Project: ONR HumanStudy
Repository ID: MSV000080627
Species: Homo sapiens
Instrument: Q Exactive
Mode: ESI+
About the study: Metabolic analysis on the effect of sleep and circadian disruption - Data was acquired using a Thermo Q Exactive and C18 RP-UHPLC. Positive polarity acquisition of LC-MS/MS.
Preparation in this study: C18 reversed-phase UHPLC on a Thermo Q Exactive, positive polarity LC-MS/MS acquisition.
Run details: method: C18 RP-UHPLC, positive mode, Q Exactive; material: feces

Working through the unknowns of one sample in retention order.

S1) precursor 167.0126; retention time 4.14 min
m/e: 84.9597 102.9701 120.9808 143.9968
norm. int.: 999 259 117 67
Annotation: Reads as inorganic or metal-containing ion.

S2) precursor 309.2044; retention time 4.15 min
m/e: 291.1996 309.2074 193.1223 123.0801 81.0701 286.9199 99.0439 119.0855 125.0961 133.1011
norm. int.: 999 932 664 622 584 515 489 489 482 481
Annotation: The ion is C18H29O4+.
Fragment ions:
309.2074 C18H29O4+ precursor
193.1223 C12H17O2+
133.1011 C10H13+
125.0961 C8H13O+
123.0801 C8H11O+
119.0855 C9H11+
99.0439 C5H7O2+
81.0701 C6H9+

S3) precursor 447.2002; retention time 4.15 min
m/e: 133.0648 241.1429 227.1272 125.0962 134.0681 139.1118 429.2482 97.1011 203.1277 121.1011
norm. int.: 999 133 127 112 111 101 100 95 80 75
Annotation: Ion C24H31O8+, likely [M+H]+ of C24H30O8; structure open. A better scan would help confirm this.
Fragment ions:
241.1429 C13H21O4+
227.1272 C12H19O4+
203.1277 C10H19O4+
139.1118 C9H15O+
133.0648 C9H9O+
125.0962 C8H13O+
121.1011 C9H13+
97.1011 C7H13+
